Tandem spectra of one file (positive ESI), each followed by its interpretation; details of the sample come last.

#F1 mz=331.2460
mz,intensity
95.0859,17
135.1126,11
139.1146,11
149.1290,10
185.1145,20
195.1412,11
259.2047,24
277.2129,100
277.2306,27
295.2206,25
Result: Tentative composition C18H35O5+. RT 942 s.

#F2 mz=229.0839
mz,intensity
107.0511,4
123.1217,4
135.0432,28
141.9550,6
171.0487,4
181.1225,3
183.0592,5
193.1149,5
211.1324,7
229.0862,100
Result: Ion C14H13O3+, likely [M+H]+ of C14H12O3; structure open. RT 936 s.

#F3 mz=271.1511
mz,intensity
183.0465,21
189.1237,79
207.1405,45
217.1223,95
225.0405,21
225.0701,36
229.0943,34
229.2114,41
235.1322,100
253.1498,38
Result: Tentative composition C14H23O5+. A better scan would help confirm this. RT 921 s.

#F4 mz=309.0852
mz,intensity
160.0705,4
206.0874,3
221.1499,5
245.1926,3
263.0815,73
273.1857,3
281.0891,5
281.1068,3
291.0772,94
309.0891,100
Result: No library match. Candidate ion formulas, none certain: C17H13N2O4+ (score 0.95, explains 48%). If right, neutral C17H12N2O4, [M+H]+. Under C17H13N2O4+: main product ions: 291.0772 C17H11N2O3+, 263.0815 C16H11N2O2+. Precursor loses H2O to 291.0772, CH2O2 to 263.0815. RT 922 s.

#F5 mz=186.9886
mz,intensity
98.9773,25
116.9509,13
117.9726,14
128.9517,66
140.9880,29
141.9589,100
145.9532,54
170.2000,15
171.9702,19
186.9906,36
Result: Reads as inorganic or metal-containing ion. RT 921 s.

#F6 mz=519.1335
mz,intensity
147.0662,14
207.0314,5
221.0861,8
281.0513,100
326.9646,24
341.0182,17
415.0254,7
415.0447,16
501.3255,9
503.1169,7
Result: Reads as siloxane background ion. RT 919 s.

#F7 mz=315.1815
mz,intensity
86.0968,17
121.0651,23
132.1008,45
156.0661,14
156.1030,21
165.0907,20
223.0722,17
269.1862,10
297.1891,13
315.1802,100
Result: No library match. Formula: undetermined. Fragments with one fitting formula: 121.0651 C8H9O+, 86.0968 C5H12N+. RT 945 s.

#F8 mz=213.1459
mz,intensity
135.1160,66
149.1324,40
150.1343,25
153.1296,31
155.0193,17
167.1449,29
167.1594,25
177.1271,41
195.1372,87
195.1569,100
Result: Tentative composition C12H21O3+. RT 925 s.

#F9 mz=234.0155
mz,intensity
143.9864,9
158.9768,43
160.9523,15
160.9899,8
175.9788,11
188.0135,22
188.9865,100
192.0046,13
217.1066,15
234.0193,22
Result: Reads as inorganic or metal-containing ion. RT 919 s.

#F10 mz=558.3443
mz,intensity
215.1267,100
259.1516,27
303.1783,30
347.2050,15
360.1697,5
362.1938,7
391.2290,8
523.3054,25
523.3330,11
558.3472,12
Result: Ion C25H52NO12+, likely [M+NH4]+ of C25H48O12; structure open. A better scan would help confirm this. RT 949 s.
Ranked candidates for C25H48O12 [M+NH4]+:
  O=C(O)CCCCCCCC(=O)OCCOCCOCCOCCOCCOCCOCCOCCO (in silico) 0.11
  O=C(CCCCCCCC(=O)OCCOCCOCCOCCO)OCCOCCOCCOCCO (in silico) 0.08
  not listed 0.81
Peak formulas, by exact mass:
  215.1267: C11H19O4+
  303.1783: C15H27O6+
  558.3472: precursor

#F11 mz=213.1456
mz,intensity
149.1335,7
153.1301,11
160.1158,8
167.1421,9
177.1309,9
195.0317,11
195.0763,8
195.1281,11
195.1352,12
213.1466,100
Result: Tentative composition C12H21O3+. A better scan would help confirm this. RT 952 s.

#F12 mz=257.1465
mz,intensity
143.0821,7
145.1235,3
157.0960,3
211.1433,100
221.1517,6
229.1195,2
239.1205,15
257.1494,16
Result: Ion C12H21N2O4+, likely [M+H]+ of C12H20N2O4; structure open. A better scan would help confirm this. RT 929 s.
Ranked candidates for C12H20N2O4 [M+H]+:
  2-amino-3-(4-hexyl-3-oxo-1,2-oxazol-5-yl)propanoic acid, CCCCCCc1c(CC(N)C(=O)O)o[nH]c1=O 0.28
  not listed 0.72
Peak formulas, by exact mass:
  143.0821: C6H11N2O2+
  211.1433: C11H19N2O2+
  257.1494: precursor

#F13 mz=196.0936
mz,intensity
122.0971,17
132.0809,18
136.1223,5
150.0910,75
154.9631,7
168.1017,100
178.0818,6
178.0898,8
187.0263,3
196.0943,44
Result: [M+H]+ of C10H13NO3; best candidate, uncertain: 2-(2-formylpyrrol-1-yl)-3-methylbutanoic acid, CC(C)C(C(=O)O)n1cccc1C=O. RT 927 s.
Ranked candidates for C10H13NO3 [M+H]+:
  2-(2-formylpyrrol-1-yl)-3-methylbutanoic acid, CC(C)C(C(=O)O)n1cccc1C=O 0.53
  5-formyl-4-(2-methylpropyl)-1H-pyrrole-3-carboxylic acid, CC(C)Cc1c(C(=O)O)c[nH]c1C=O 0.04
  3-tert-butyl-4-formyl-1H-pyrrole-2-carboxylic acid, CC(C)(C)c1c(C=O)c[nH]c1C(=O)O 0.03
  not listed 0.40
Peak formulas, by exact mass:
  122.0971: C8H12N+
  132.0809: C9H10N+
  150.0910: C9H12NO+
  168.1017: C9H14NO2+
  196.0943: precursor

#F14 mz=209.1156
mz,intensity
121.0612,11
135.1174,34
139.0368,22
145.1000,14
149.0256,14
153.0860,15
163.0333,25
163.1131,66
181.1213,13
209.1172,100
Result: Ion C12H17O3+, likely [M+H]+ of C12H16O3; structure open. RT 941 s.

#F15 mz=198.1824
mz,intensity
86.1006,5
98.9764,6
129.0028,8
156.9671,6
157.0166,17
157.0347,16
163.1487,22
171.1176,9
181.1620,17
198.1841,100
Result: Composition C12H24NO+; not identified further. A better scan would help confirm this. RT 936 s.

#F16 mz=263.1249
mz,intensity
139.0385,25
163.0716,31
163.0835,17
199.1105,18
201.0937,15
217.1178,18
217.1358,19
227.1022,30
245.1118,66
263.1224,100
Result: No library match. Formula: undetermined. Precursor loses CH2O2 + H2O to 199.1105. RT 947 s.

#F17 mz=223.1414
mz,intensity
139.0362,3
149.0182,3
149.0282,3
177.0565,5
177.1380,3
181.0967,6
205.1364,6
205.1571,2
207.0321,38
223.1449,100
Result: Reads as siloxane background ion. RT 940 s.

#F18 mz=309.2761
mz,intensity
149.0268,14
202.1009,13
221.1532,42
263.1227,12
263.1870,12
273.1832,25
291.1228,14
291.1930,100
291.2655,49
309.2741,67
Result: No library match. Formula: undetermined. RT 951 s.

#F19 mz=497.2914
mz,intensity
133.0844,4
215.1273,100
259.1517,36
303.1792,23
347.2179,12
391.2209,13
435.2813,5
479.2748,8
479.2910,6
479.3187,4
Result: Ion C23H45O11+, likely [M+H]+ of C23H44O11; structure open. A better scan would help confirm this. RT 940 s.
Ranked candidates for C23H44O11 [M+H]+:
  O=C(O)CCCCCCCC(=O)OCCOCCOCCOCCOCCOCCOCCO (in silico) 0.14
  not listed 0.86
Peak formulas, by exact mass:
  215.1273: C11H19O4+
  303.1792: C15H27O6+

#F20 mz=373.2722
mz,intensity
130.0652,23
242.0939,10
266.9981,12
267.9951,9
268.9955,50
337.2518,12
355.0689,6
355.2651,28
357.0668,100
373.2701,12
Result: Tentative composition C24H37O3+. Much of the strong signal is not assigned to this ion. RT 926 s.

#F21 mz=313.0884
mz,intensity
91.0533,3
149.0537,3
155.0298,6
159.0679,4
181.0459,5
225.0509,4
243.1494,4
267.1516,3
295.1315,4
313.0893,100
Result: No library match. Formula: undetermined. Fragments with one fitting formula: 91.0533 C7H7+. RT 923 s.

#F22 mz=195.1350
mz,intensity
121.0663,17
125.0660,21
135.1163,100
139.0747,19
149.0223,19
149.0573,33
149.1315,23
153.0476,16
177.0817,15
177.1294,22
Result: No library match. Formula: undetermined. Precursor loses CH2O2 to 149.1315, C4H8 to 139.0747, C2H4O2 to 135.1163. Fragments with one fitting formula: 149.1315 C11H17+. RT 927 s.

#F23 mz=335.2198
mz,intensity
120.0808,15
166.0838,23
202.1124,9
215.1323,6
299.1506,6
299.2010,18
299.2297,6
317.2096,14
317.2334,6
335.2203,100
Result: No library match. Formula: undetermined. Precursor loses 2 H2O to 299.2010. Fragments with one fitting formula: 120.0808 C8H10N+. RT 948 s.

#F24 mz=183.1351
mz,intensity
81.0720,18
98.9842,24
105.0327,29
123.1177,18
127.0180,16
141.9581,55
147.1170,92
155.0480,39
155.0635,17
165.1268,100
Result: Ion C11H19O2+, likely [M+H]+ of C11H18O2; structure open. RT 928 s.

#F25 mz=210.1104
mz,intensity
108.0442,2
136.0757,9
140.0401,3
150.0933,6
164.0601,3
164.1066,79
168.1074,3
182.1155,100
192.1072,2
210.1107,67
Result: Composition C11H16NO3+; not identified further. A better scan would help confirm this. RT 931 s.

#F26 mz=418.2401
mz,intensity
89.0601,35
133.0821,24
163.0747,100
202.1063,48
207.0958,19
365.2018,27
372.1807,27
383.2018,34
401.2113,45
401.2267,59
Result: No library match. Formula: undetermined. Fragments with one fitting formula: 89.0601 C4H9O2+. RT 939 s.

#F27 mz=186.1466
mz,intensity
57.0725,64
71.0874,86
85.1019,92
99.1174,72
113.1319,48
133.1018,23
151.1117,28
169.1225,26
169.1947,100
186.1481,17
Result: Composition C10H20NO2+; not identified further. RT 917 s.
Peak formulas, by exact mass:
  85.1019: C6H13+
  99.1174: C7H15+
  113.1319: C8H17+
  133.1018: C10H13+
  151.1117: C10H15O+
  169.1225: C10H17O2+
  186.1481: precursor

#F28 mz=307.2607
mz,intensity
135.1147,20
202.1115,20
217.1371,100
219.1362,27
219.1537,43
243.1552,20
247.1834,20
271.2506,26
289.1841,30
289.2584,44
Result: Tentative composition C20H35O2+. Much of the strong signal is not assigned to this ion. RT 940 s.

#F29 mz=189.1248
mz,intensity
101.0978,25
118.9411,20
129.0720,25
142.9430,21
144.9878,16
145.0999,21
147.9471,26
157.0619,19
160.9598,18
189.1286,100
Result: Tentative composition C13H17O+. A better scan would help confirm this. RT 951 s.

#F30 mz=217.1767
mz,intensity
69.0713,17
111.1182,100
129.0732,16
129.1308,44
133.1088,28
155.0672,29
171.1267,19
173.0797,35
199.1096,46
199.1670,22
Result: Tentative composition C12H25O3+. A better scan would help confirm this. RT 921 s.

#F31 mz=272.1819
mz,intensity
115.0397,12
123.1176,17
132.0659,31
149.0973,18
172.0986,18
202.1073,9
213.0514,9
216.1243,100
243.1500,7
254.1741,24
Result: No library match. Formula: undetermined. Precursor loses H2O to 254.1741. RT 927 s.

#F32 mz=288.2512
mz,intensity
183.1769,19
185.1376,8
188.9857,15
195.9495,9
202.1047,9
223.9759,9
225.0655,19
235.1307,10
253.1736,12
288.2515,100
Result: Tentative composition C16H34NO3+. RT 917 s.

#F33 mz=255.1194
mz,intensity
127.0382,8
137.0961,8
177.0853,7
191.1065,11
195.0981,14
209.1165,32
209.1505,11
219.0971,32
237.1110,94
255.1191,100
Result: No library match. Formula: undetermined. Precursor loses H2O to 237.1110, CH2O2 to 209.1165. RT 919 s.

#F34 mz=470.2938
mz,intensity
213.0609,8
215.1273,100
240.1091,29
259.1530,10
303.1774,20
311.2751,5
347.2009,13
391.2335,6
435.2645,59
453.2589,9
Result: Tentative composition C21H44NO10+. A better scan would help confirm this. RT 932 s.

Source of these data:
Organism: Aspergillus sydowii
Acquired on: TripleTOF 5600
Preparation in this study: Cell-free supernatant lyophilized, extracted with cold acetone, resuspended in water:acetonitrile 95:5. Phenyl-Hexyl nanoLC, TripleTOF 5600+ ESI positive, data-dependent acquisition.
Material: culture supernatant
Method: TripleTOF 5600+ positive, Phenyl-Hexyl nanoLC
Time: 4 days
Strain: EXF-12860
Treatment: 5.13 M NaCl
Study: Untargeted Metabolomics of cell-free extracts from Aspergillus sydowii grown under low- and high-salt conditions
